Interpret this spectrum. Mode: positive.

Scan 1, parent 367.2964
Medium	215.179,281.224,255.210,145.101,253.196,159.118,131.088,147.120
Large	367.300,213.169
Best ion formula, uncertain: C26H39O+. May be an in-source fragment. Much of the strong signal is not assigned to this ion. It comes off at 5.5 min.

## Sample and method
Source given for the study: animalia
Acquired on: maXis
Preparation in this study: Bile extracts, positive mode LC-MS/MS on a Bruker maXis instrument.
Material: bile
Method: positive mode LC-MS/MS, maXis
Title: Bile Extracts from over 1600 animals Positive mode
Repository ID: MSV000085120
